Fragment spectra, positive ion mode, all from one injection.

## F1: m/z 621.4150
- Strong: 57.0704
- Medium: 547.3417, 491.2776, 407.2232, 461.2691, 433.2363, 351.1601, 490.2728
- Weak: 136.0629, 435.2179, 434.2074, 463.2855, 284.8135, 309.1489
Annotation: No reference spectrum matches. Ranked ion formulas (unconfirmed): C39H57O6+ 0.63. If right, neutral C39H56O6, [M+H]+. Under C39H57O6+: fragment formulas: 547.3417 C35H47O5+, 491.2776 C31H39O5+, 463.2855 C30H39O4+, 461.2691 C30H37O4+, 435.2179 C27H31O5+, 433.2363 C28H33O4+, 407.2232 C26H31O4+, 351.1601 C22H23O4+, 57.0704 C4H9+. Elutes at 355 s.

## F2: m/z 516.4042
- Strong: 453.3365 [C30H45O3+], 57.0704 [C4H9+], 367.2634
- Medium: 454.3397, 80.9481
- Weak: 368.2690, 311.2014, 195.1388 [C12H19O2+], 59.0611, 82.9454, 109.1015
Annotation: C32H54NO4+; most likely C32H50O4 as [M+NH4]+. No structure assigned. Elutes at 345 s.

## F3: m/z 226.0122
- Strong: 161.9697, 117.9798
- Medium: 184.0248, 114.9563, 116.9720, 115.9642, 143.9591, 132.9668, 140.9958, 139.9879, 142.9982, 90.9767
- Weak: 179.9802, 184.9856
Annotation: Reads as inorganic or metal-containing ion. Elutes at 401 s.

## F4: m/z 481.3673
- Strong: 57.0704 [C4H9+], 395.2952 [C27H39O2+]
- Medium: 195.1382 [C12H19O2+], 71.0861 [C5H11+]
- Weak: 339.2327 [C23H31O2+], 89.0599, 369.2429 [C24H33O3+], 85.1013 [C6H13+], 396.2990, 135.0804 [C9H11O+], 481.3662 [C32H49O3+ precursor], 80.9481, 425.3025, 58.0736
Annotation: C32H49O3+; most likely C32H48O3 as [M+H]+. No structure assigned. Elutes at 359 s.

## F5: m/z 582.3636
- Strong: 347.1859 [C20H27O5+], 273.1120 [C16H17O4+]
- Medium: 57.0704 [C4H9+], 245.1172 [C15H17O3+], 217.1227 [C14H17O2+], 291.1223 [C16H19O5+], 263.1277 [C15H19O4+], 348.1894, 243.1380 [C16H19O2+]
- Weak: 301.1788 [C19H25O3+], 329.1751, 274.1152, 227.1066 [C15H15O2+], 289.1439 [C17H21O4+]
Annotation: Tentative composition C31H52NO9+. Another ion of the same compound would help confirm this. Elutes at 334 s.

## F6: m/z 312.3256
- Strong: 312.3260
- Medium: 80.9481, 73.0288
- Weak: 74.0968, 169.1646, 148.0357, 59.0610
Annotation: Composition C20H42NO+; not identified further. This scan alone may not settle the call. Elutes at 365 s.

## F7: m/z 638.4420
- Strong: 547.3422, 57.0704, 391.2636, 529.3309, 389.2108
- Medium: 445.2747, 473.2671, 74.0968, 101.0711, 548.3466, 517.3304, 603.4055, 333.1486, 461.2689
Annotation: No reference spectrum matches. Formula: undetermined. Mass differences fit H2O + NH3 to 603.4055. Low-mass fragments fit 101.0711 C4H9N2O+, 74.0968 C4H12N+, 57.0704 C4H9+. Elutes at 339 s.

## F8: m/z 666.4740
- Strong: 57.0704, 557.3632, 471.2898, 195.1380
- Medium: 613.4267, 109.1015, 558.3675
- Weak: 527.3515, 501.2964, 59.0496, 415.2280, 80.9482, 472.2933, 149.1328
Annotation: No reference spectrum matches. Formula: undetermined. Low-mass fragments fit 149.1328 C11H17+, 109.1015 C8H13+, 59.0496 C3H7O+, 57.0704 C4H9+. Elutes at 350 s.

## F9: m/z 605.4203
- Strong: 57.0704 [C4H9+]
- Medium: 475.2831 [C31H39O4+], 445.2733 [C30H37O3+]
- Weak: 531.3495 [C35H47O4+], 109.1013 [C8H13+], 269.9357, 423.0786, 343.2510, 212.0670, 198.1402, 344.3753, 474.2769, 293.1429
Annotation: Tentative composition C39H57O5+. This scan alone may not settle the call. Elutes at 367 s.
Possible structures for C39H56O5 [M+H]+ (probability): COc1c(C(C)(C)C)cc(COc2cc(CO)cc(OCc3cc(C(C)(C)C)c(OC)c(C(C)(C)C)c3)c2)cc1C(C)(C)C 0.13 | other 0.87

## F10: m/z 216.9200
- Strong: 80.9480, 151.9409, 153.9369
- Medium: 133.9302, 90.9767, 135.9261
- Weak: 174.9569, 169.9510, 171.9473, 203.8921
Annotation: Reads as inorganic or metal-containing ion. Elutes at 388 s.

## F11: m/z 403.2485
- Strong: 273.1119 [C16H17O4+], 245.1172 [C15H17O3+], 347.1856 [C20H27O5+]
- Medium: 291.1223 [C16H19O5+], 263.1275 [C15H19O4+], 57.0704 [C4H9+], 217.1224 [C14H17O2+], 243.1380 [C16H19O2+]
- Weak: 227.1067 [C15H15O2+], 301.1804 [C19H25O3+], 329.1742 [C20H25O4+], 199.1114 [C14H15O+], 289.1437 [C17H21O4+], 274.1153
Annotation: C24H35O5+; most likely C24H34O5 as [M+H]+. No structure assigned. Elutes at 338 s.

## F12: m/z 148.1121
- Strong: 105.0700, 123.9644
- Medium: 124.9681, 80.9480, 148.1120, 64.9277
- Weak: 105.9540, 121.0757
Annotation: Composition C10H14N+; not identified further. Elutes at 374 s.

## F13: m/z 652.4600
- Strong: 57.0704 [C4H9+], 617.4210 [C40H57O5+]
- Medium: 181.1225 [C11H17O2+], 457.2746, 441.2786
- Weak: 385.2148, 513.3420, 195.1382 [C12H19O2+], 361.2149 [C25H29O2+], 305.1524 [C21H21O2+], 599.4106 [C40H55O4+], 618.4212, 109.1013 [C8H13+], 401.2115
Annotation: Tentative composition C40H62NO6+. This scan alone may not settle the call. Elutes at 348 s.

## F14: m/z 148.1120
- Strong: 105.0700 [C8H9+]
- Medium: 123.9644, 80.9479, 148.1121 [C10H14N+ precursor], 124.9684
- Weak: 64.9278, 120.9651, 84.0449, 106.0734, 113.0326
Annotation: Tentative composition C10H14N+. This scan alone may not settle the call. Elutes at 397 s.

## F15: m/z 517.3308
- Strong: 57.0704 [C4H9+]
- Medium: 431.2574 [C29H35O3+], 395.2963 [C27H39O2+]
- Weak: 80.9480, 481.3685, 321.1486 [C21H21O3+], 375.1937, 396.2956, 517.3362 [C34H45O4+ precursor], 482.3701, 432.2612, 404.1974, 195.1382, 461.2626
Annotation: Tentative composition C34H45O4+. Elutes at 362 s.

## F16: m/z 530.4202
- Strong: 467.3521 [C31H47O3+], 381.2790, 57.0704 [C4H9+]
- Medium: 195.1379 [C12H19O2+], 468.3568
- Weak: 382.2833, 80.9479, 109.1013 [C8H13+], 71.0859 [C5H11+], 325.2165, 149.1327 [C11H17+], 151.1482 [C11H19+], 255.1370 [C17H19O2+], 167.1432 [C11H19O+]
Annotation: C33H56NO4+; most likely C33H52O4 as [M+NH4]+. No structure assigned. Elutes at 353 s.

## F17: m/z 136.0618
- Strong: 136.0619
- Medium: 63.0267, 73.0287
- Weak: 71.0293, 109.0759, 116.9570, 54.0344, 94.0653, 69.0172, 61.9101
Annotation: Tentative composition C5H6N5+. Elutes at 385 s.

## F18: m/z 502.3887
- Strong: 57.0704 [C4H9+], 381.2790, 467.3522 [C31H47O3+]
- Medium: 195.1380 [C12H19O2+], 468.3575, 382.2824, 325.2161, 109.1013 [C8H13+]
- Weak: 71.0857 [C5H11+], 167.1434 [C11H19O+], 151.1482 [C11H19+], 149.1328 [C11H17+], 139.0757 [C8H11O2+], 255.1385 [C17H19O2+]
Annotation: C31H52NO4+; most likely C31H48O4 as [M+NH4]+. No structure assigned. Elutes at 353 s.

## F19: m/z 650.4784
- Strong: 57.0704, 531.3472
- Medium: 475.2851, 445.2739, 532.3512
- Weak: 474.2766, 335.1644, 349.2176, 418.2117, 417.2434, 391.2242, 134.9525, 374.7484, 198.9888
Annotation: C41H64NO5+; most likely C41H60O5 as [M+NH4]+. No structure assigned. Elutes at 367 s.

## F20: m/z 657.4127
- Strong: 657.4119 [C40H58NaO6+ precursor], 639.4031 [C40H56NaO5+]
- Medium: 89.0599, 80.9481
- Weak: 59.0499 [C3H7O+], 386.2121, 649.7589, 246.1775, 371.7725, 210.8831, 57.0704 [C4H9+]
Annotation: Tentative composition C40H58NaO6+. Another ion of the same compound would help confirm this. Elutes at 349 s.

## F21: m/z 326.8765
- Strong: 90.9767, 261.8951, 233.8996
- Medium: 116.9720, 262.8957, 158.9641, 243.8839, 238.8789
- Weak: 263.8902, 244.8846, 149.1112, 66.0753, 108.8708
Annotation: Reads as inorganic or metal-containing ion. Elutes at 380 s.

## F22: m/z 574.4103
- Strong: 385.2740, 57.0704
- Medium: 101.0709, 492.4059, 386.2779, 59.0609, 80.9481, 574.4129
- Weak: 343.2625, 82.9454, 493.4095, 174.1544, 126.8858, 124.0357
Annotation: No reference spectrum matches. Formula: undetermined. Low-mass fragments fit 101.0709 C4H9N2O+, 59.0609 C2H7N2+, 57.0704 C4H9+. Elutes at 335 s.

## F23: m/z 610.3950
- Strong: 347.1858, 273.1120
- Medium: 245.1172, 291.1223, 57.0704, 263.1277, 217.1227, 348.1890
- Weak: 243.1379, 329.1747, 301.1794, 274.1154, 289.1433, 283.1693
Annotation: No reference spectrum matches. Ranked ion formulas (unconfirmed): C33H56NO9+ 0.70. If right, neutral C33H52O9, [M+NH4]+. Under C33H56NO9+: fragments: 347.1858 C20H27O5+, 329.1747 C20H25O4+, 301.1794 C19H25O3+, 291.1223 C16H19O5+, 289.1433 C17H21O4+, 273.1120 C16H17O4+, 263.1277 C15H19O4+, 245.1172 C15H17O3+, 243.1379 C16H19O2+, 217.1227 C14H17O2+, 57.0704 C4H9+. Elutes at 339 s.

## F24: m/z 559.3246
- Strong: 415.2457 [C23H36NaO5+], 289.1773 [C16H26NaO3+], 499.3029 [C28H44NaO6+], 373.2351 [C21H34NaO4+], 57.0704 [C4H9+], 397.2352 [C23H34NaO4+], 559.3250 [C30H48NaO8+ precursor]
- Medium: 249.1854 [C16H25O2+], 193.1226 [C12H17O2+], 235.1335 [C14H19O3+], 271.1664 [C16H24NaO2+], 291.1957 [C18H27O3+], 127.0753 [C7H11O2+], 149.0580 [C7H10NaO2+]
Annotation: C30H48NaO8+; most likely C30H48O8 as [M+Na]+. No structure assigned. Elutes at 340 s.

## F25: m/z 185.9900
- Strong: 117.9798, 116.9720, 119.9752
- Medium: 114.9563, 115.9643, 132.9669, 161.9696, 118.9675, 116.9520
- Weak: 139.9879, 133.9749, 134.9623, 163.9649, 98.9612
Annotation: Reads as inorganic or metal-containing ion. Elutes at 378 s.

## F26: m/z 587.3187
- Strong: 387.1781 [C20H28NaO6+], 59.0609, 443.2396 [C24H36NaO6+], 519.2629
- Medium: 369.1691 [C20H26NaO5+], 150.0291, 57.0705 [C4H9+], 80.9480, 302.1126 [C15H19NaO5+•], 233.1545 [C15H21O2+], 313.1041 [C16H18NaO5+]
- Weak: 331.1146 [C16H20NaO6+], 425.0150, 587.3227 [C31H48NaO9+ precursor]
Annotation: Tentative composition C31H48NaO9+. Elutes at 336 s.

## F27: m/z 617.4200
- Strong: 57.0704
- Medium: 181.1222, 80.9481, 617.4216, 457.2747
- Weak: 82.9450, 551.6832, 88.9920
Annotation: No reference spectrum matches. Ranked ion formulas (unconfirmed): C40H57O5+ 0.47. Low-mass fragments fit 57.0704 C4H9+. Elutes at 349 s.

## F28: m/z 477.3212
- Strong: 57.0704 [C4H9+], 127.0754 [C7H11O2+], 290.1874 [C18H26O3+•], 217.1226 [C14H17O2+], 249.1850 [C16H25O2+], 193.1224 [C12H17O2+]
- Medium: 291.1951 [C18H27O3+], 235.1330 [C14H19O3+]
- Weak: 275.1646 [C17H23O3+], 137.0598 [C8H9O2+], 319.1898 [C19H27O4+], 80.9480, 375.2530 [C23H35O4+], 175.1121 [C12H15O+]
Annotation: Tentative composition C28H45O6+. Elutes at 341 s.

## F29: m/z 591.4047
- Strong: 57.0704 [C4H9+], 431.2593 [C29H35O3+], 517.3325 [C34H45O4+]
- Medium: 461.2677 [C30H37O4+], 195.1385 [C12H19O2+]
- Weak: 405.2058 [C26H29O4+], 518.3315, 377.2088, 460.2604, 375.1957 [C25H27O3+], 321.1488 [C21H21O3+], 432.2619, 335.2012, 349.1411
Annotation: Tentative composition C38H55O5+. Elutes at 361 s.

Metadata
Source given for the study: environmental samples
Acquired on: Q Exactive
Study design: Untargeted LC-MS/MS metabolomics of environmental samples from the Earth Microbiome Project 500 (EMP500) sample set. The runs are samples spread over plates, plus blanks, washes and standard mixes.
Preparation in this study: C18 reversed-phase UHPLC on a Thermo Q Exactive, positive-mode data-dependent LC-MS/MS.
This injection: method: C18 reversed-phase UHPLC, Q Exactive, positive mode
Study: EMP 500 Metabolomics
